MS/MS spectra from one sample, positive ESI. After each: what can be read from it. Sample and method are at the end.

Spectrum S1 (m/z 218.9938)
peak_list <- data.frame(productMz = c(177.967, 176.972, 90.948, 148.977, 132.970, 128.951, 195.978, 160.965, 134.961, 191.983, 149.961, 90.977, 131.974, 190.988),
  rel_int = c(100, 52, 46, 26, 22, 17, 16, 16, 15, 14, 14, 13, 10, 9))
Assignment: Reads as inorganic or metal-containing ion. Retention time: 536 s.

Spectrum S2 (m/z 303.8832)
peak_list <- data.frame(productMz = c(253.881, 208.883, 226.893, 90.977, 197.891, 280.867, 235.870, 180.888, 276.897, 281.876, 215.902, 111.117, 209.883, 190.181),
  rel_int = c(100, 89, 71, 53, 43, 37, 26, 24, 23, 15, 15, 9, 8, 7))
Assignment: Reads as inorganic or metal-containing ion. Retention time: 530 s.

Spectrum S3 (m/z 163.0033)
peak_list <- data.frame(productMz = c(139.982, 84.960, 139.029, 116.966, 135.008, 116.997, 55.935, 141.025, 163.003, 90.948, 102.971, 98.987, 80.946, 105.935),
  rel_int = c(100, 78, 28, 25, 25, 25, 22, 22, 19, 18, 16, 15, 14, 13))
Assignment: Reads as inorganic or metal-containing ion. Retention time: 554 s.

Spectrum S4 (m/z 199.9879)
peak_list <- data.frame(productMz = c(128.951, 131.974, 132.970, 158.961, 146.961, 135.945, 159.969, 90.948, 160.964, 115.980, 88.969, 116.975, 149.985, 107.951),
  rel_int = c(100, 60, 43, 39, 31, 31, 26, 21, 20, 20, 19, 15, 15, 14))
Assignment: Reads as inorganic or metal-containing ion. Retention time: 525 s.

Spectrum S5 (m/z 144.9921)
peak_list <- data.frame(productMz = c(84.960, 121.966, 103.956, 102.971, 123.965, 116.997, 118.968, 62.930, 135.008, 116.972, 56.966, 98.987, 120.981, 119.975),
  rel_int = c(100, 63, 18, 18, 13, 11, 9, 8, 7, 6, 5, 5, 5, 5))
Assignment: Reads as inorganic or metal-containing ion. Retention time: 531 s.

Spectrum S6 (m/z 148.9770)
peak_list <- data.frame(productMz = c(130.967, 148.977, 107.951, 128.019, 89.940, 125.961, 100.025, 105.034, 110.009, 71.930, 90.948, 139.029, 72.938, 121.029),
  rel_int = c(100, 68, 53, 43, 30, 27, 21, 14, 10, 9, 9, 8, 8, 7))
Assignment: Reads as inorganic or metal-containing ion. Retention time: 538 s.

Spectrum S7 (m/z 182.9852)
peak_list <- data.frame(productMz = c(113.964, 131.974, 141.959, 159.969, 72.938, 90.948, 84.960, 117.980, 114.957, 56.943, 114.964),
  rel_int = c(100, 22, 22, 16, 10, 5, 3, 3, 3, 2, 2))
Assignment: Reads as inorganic or metal-containing ion. Retention time: 548 s.

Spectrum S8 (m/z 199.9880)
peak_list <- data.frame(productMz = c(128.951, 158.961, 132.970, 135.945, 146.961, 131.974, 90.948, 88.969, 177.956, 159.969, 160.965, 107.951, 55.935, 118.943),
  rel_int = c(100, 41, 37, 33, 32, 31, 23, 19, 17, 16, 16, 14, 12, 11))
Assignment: Reads as inorganic or metal-containing ion. Retention time: 566 s.

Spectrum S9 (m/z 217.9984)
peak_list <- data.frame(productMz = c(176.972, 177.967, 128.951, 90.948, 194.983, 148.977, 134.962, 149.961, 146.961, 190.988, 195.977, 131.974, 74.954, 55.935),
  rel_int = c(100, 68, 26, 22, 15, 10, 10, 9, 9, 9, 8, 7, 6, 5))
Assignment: Reads as inorganic or metal-containing ion. Retention time: 525 s.

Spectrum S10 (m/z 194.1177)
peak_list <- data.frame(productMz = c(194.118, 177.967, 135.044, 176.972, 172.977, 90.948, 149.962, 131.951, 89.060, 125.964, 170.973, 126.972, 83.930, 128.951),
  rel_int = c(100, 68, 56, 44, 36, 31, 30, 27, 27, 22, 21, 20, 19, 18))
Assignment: Neutral losses: C3H9N to 135.044. Best ion formula, uncertain: C11H16NO2+. Some main peaks are unassigned, so the spectrum may be mixed. Retention time: 552 s.

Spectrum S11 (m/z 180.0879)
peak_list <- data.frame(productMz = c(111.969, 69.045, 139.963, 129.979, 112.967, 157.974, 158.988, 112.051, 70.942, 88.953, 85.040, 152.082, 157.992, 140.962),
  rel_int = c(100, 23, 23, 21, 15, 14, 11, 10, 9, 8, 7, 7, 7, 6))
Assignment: Low-mass fragments fit 112.051 C4H6N3O+, 85.040 C3H5N2O+, 69.045 C3H5N2+. Retention time: 562 s.

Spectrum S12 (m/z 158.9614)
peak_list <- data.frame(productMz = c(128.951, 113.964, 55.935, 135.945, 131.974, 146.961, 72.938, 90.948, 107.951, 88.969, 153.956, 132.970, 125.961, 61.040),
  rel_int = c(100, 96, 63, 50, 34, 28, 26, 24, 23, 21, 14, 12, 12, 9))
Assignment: Reads as inorganic or metal-containing ion. Retention time: 545 s.

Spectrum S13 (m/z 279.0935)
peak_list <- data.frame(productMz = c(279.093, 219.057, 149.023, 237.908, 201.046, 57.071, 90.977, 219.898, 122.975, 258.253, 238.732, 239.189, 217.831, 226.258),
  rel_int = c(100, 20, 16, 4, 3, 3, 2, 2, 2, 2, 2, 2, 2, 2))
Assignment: Neutral losses: C6H6 to 201.046. Ion formula C18H16OP+; adduct and structure open. This scan alone may not settle the call. Retention time: 547 s.

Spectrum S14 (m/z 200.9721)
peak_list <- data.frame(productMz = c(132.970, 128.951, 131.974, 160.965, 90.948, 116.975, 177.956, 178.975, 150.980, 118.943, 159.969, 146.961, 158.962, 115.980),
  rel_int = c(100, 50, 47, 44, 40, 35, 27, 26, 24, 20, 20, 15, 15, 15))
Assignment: Reads as inorganic or metal-containing ion. Retention time: 547 s.

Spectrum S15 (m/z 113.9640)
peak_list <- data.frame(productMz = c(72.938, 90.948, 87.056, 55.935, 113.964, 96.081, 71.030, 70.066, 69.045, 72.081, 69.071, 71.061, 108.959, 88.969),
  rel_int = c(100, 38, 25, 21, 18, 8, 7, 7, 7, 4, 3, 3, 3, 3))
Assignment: Likely iron adduct ion: FeC2H4NO+. Retention time: 534 s.

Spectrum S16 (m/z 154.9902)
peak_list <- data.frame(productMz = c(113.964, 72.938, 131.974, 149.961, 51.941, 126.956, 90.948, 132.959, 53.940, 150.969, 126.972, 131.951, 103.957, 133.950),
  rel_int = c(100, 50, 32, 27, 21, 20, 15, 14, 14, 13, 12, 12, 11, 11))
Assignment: Reads as inorganic or metal-containing ion. Retention time: 566 s.

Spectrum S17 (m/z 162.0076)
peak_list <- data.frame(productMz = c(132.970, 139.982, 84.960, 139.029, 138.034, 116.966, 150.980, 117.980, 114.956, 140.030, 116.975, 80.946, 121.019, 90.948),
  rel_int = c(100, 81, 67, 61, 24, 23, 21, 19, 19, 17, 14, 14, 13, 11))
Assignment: Reads as inorganic or metal-containing ion. Retention time: 524 s.

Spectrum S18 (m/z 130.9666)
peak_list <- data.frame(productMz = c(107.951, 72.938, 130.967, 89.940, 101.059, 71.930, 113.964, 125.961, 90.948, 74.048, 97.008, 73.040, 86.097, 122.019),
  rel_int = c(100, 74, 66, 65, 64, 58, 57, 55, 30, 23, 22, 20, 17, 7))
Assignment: Likely iron adduct ion: FeC2H5NO2+. Retention time: 546 s.

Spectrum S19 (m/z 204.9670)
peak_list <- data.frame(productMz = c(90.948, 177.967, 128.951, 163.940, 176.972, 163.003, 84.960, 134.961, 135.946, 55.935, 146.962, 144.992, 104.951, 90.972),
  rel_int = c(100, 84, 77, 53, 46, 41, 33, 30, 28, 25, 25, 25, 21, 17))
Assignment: Reads as inorganic or metal-containing ion. Retention time: 546 s.

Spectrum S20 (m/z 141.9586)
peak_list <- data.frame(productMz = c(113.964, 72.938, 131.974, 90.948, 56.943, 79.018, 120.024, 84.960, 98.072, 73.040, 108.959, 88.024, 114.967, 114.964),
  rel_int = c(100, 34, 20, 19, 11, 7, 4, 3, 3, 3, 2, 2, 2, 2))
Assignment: Reads as inorganic or metal-containing ion. Retention time: 527 s.

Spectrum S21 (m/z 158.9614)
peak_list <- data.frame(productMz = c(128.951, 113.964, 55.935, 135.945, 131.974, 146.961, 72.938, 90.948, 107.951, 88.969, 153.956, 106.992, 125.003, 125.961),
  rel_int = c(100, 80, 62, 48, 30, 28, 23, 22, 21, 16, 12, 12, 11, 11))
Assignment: Reads as inorganic or metal-containing ion. Retention time: 566 s.

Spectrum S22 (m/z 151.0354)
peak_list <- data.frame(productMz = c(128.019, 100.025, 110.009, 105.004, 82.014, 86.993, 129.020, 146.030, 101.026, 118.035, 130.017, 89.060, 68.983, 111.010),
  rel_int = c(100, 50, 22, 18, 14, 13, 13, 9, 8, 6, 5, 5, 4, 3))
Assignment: Likely magnesium adduct ion: MgC5H7N2O2+. Retention time: 564 s.

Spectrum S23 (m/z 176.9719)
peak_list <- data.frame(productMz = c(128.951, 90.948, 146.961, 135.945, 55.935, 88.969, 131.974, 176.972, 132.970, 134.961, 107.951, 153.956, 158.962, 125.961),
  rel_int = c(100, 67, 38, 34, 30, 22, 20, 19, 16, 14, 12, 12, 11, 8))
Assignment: Reads as inorganic or metal-containing ion. Retention time: 534 s.

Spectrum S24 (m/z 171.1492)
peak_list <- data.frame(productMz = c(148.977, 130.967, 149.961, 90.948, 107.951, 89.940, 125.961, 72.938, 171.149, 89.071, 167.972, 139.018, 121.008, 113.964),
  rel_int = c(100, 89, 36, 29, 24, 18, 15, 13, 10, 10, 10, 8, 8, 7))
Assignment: Best ion formula, uncertain: C9H19N2O+. Some main peaks are unassigned, so the spectrum may be mixed. Retention time: 532 s.

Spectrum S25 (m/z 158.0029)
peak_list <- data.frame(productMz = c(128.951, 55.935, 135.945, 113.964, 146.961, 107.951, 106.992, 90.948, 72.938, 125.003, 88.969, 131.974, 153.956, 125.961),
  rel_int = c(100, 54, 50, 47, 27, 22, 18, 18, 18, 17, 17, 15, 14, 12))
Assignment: Reads as inorganic or metal-containing ion. Retention time: 547 s.

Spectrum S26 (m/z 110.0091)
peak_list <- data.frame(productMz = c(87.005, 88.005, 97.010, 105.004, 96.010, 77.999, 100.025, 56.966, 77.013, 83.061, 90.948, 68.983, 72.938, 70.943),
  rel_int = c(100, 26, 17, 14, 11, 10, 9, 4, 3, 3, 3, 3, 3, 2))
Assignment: Likely magnesium adduct ion: MgC3H4NO2+. Retention time: 532 s.

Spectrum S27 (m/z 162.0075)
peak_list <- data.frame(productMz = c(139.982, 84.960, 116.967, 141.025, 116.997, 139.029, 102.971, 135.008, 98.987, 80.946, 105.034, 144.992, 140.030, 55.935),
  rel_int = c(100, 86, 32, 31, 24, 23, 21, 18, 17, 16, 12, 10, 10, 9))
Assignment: Reads as inorganic or metal-containing ion. Retention time: 565 s.

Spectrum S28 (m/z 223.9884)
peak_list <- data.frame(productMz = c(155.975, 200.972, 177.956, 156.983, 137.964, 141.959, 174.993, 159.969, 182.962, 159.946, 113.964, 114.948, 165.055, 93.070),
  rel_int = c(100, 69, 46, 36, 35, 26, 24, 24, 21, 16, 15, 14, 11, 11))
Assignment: Reads as inorganic or metal-containing ion. Retention time: 549 s.

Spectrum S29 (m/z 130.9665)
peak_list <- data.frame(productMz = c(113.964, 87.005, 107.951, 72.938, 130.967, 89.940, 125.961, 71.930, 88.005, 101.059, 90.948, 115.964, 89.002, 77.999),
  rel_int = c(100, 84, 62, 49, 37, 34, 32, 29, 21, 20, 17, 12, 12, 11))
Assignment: Likely iron adduct ion: FeC2H5NO2+. Retention time: 526 s.

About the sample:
Species named by the depositors: Homo sapiens
MS platform: Q Exactive
Study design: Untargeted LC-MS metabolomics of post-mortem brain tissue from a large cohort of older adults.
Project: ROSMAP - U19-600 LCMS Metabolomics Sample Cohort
Tags: brain
Repository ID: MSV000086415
